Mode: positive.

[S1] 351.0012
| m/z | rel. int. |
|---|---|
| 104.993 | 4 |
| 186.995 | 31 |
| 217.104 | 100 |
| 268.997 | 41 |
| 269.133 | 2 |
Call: Likely salt cluster ion: C8H12O8Na5+. A better scan would help confirm this. It comes off at 0.4 min.

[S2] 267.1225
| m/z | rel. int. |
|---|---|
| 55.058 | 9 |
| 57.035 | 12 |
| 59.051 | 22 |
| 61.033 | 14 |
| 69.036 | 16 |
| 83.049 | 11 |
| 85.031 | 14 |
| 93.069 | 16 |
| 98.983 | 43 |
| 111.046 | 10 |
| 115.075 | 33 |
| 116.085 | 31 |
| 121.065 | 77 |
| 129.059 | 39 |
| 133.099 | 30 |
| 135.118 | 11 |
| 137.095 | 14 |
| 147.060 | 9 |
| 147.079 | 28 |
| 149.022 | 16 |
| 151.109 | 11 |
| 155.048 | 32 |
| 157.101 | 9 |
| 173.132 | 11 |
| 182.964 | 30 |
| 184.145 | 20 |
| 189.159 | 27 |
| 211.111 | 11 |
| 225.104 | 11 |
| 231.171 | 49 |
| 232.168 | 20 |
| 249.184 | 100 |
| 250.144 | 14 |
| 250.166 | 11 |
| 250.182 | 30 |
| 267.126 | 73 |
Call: Precursor loses C6H10O4 to 121.065. Low-mass fragments fit 135.118 C10H15+. No formula scored well. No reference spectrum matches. It comes off at 0.6 min.

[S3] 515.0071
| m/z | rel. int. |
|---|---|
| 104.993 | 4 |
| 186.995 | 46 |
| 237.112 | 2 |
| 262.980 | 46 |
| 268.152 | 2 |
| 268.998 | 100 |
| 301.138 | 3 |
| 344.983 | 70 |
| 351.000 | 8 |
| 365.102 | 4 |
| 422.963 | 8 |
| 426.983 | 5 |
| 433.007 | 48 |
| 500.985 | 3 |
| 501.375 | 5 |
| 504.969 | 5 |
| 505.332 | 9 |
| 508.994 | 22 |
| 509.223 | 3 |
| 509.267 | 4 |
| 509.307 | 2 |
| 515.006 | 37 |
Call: Likely salt cluster ion: C12H18O12Na7+. A better scan would help confirm this. It comes off at 0.4 min.

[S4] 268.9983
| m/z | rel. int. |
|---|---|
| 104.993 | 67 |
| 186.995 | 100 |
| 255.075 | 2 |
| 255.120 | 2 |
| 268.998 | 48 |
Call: Likely salt cluster ion: C6H9O6Na4+. A better scan would help confirm this. It comes off at 0.4 min.

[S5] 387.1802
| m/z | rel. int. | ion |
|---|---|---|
| 69.036 | 3 |  |
| 79.056 | 3 |  |
| 105.070 | 100 | C8H9+ |
| 119.049 | 4 | C8H7O+ |
| 121.065 | 16 | C8H9O+ |
| 129.054 | 3 |  |
| 147.065 | 3 |  |
| 267.122 | 4 |  |
| 352.224 | 4 |  |
| 369.180 | 2 |  |
| 387.177 | 61 | C22H27O6+ (precursor) |
Call: Likely formula C22H26O6 ([M+H]+, ion C22H27O6+). It comes off at 0.5 min.
Structure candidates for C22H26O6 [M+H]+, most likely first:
  Cc1ccc(C2OC3COC(c4ccc(C)cc4)OC3C(C(O)CO)O2)cc1, p=51%
  Cc1ccc(C2OCC(C3OC(c4ccc(C)cc4)OC3C(O)CO)O2)cc1, p=5%
  Cc1ccc(C2OCC(C(O)C(O)C3COC(c4ccc(C)cc4)O3)O2)cc1, p=4%
  not listed, p=40%

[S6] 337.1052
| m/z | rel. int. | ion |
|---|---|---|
| 59.063 | 28 |  |
| 149.059 | 100 | C9H9O2+ |
| 315.124 | 12 |  |
| 318.300 | 30 |  |
| 332.148 | 5 |  |
| 332.218 | 2 |  |
| 337.104 | 54 | C18H18NaO5+ (precursor) |
Call: Likely Diethylene glycol dibenzoate, O=C(OCCOCCOC(=O)c1ccccc1)c1ccccc1 (C18H18O5, [M+Na]+). Class: Benzene and substituted derivatives. This ion alone may not settle the call. It comes off at 0.6 min.

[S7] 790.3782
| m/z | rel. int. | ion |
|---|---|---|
| 121.065 | 4 | C8H9O+ |
| 147.068 | 2 |  |
| 267.121 | 9 | C14H19O5+ |
| 281.100 | 3 |  |
| 387.181 | 100 | C22H27O6+ |
| 404.206 | 60 | C22H30NO6+ |
| 445.233 | 26 |  |
| 457.227 | 2 |  |
| 460.273 | 8 |  |
| 486.289 | 27 |  |
| 486.352 | 2 |  |
| 488.257 | 4 |  |
| 488.303 | 19 |  |
| 790.381 | 14 | C44H56NO12+ (precursor) |
Call: Tentative composition C44H56NO12+. This ion alone may not settle the call. It comes off at 0.6 min.

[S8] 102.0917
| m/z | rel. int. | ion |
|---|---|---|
| 60.044 | 100 | C2H6NO+ loss of C3H6 |
| 60.080 | 22 | C3H10N+ loss of C2H2O |
Call: Tentative composition C5H12NO+. It comes off at 0.1 min.

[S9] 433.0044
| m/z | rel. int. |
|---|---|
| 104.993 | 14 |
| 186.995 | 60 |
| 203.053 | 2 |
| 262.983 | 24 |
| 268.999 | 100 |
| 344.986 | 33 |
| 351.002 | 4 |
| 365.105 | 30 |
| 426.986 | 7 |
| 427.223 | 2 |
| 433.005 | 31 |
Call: Likely salt cluster ion: C10H15O10Na6+. It comes off at 0.4 min.

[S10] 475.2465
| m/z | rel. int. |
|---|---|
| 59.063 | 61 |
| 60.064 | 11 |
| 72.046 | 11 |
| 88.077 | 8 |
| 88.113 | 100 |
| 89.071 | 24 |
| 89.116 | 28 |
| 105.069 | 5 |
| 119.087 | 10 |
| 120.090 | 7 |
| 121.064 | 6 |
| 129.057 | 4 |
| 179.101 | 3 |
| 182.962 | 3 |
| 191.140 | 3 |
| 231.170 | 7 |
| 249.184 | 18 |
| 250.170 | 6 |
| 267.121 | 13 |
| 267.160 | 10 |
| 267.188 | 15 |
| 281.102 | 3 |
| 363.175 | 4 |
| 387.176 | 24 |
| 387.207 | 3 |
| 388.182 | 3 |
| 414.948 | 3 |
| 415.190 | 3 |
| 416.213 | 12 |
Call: Low-mass fragments fit 89.071 C3H9N2O+, 88.113 C5H14N+, 88.077 C4H10NO+. No formula scored well. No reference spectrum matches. It comes off at 0.6 min.

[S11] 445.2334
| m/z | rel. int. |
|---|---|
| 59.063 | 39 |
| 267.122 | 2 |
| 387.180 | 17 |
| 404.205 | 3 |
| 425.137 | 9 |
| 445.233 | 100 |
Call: Composition C24H33N2O6+; not identified further. This ion alone may not settle the call. It comes off at 0.5 min.

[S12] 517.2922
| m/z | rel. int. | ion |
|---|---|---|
| 102.125 | 3 |  |
| 103.086 | 2 |  |
| 281.158 | 2 |  |
| 415.213 | 5 | C25H27N4O2+ |
| 437.195 | 18 |  |
| 453.155 | 4 |  |
| 453.193 | 2 |  |
| 473.264 | 100 | C27H33N6O2+ loss of C2H4O |
| 502.270 | 4 |  |
| 502.312 | 27 |  |
| 502.335 | 11 |  |
| 514.295 | 2 |  |
| 514.315 | 10 |  |
| 514.337 | 3 |  |
| 517.289 | 16 | C29H37N6O3+ (precursor) |
Call: Tentative composition C29H37N6O3+. It comes off at 0.7 min.

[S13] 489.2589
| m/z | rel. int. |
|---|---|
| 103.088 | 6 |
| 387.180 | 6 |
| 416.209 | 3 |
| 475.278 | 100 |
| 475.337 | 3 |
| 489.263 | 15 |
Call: Tentative composition C26H37N2O7+. This ion alone may not settle the call. Much of the strong signal is not assigned to this ion. It comes off at 0.6 min.

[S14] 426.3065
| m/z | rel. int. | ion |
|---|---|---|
| 59.051 | 8 |  |
| 87.045 | 9 | C4H7O2+ |
| 101.059 | 24 | C5H9O2+ |
| 131.070 | 6 | C6H11O3+ |
| 149.021 | 5 |  |
| 159.064 | 10 | C7H11O4+ |
| 159.102 | 11 | C8H15O3+ |
| 175.133 | 13 | C9H19O3+ |
| 195.123 | 8 | C8H19O5+ |
| 203.127 | 12 | C10H19O4+ |
| 215.132 | 6 |  |
| 217.143 | 11 | C11H21O4+ |
| 217.151 | 9 |  |
| 232.070 | 6 |  |
| 233.175 | 7 | C12H25O4+ |
| 251.044 | 18 |  |
| 251.181 | 7 |  |
| 279.096 | 8 |  |
| 279.174 | 6 |  |
| 291.226 | 9 |  |
| 292.980 | 8 |  |
| 308.203 | 5 |  |
| 309.175 | 6 |  |
| 309.206 | 5 | C18H29O4+ |
| 309.234 | 15 |  |
| 338.967 | 6 |  |
| 352.233 | 72 | C16H34NO7+ loss of C4H10O |
| 352.280 | 6 |  |
| 363.247 | 7 |  |
| 380.139 | 5 |  |
| 380.228 | 7 |  |
| 380.262 | 57 | C18H38NO7+ loss of C2H6O |
| 380.317 | 11 |  |
| 391.222 | 6 |  |
| 409.278 | 94 | C20H41O8+ loss of NH3 |
| 426.303 | 100 | C20H44NO8+ (precursor) |
Call: Tentative composition C20H44NO8+. This spectrum alone may not be enough to confirm it. It comes off at 0.2 min.

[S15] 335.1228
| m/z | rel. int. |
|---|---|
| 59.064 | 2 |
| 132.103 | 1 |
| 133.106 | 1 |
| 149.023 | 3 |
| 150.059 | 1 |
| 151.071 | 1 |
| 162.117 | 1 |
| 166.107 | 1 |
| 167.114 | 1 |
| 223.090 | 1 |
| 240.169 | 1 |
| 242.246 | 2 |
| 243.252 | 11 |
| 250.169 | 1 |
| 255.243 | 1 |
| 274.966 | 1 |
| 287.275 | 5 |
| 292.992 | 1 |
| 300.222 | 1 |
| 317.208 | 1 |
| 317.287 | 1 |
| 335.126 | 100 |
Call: Tentative composition C19H20NaO4+. This ion alone may not settle the call. It comes off at 0.7 min.

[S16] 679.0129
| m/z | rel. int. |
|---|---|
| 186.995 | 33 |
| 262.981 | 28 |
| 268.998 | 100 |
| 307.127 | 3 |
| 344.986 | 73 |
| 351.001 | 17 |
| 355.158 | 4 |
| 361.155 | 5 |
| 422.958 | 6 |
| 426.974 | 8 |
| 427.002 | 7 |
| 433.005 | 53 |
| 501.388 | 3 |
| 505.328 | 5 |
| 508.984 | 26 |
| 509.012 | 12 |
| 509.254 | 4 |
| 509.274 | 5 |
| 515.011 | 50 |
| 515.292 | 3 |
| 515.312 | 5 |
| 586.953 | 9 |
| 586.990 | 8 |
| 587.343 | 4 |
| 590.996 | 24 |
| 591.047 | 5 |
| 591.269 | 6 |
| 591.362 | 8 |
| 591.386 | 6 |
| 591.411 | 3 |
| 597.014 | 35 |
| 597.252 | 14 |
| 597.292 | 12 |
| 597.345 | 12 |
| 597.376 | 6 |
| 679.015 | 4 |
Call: Likely salt cluster ion: C16H24O16Na9+. A better scan would help confirm this. It comes off at 0.4 min.

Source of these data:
Organism: Mus musculus
Run type: standard
Method: QTOF positive mode
Material: lipid standards
Data set: Metabolomics Workbench ST000681 - GNPS - Retinal tissue knockout to study efflux of cholesterol (AGCA1/G1 double KO - TY and LysM cre)
Keywords: Metabolomics Workbench, ST000681, MS analysis
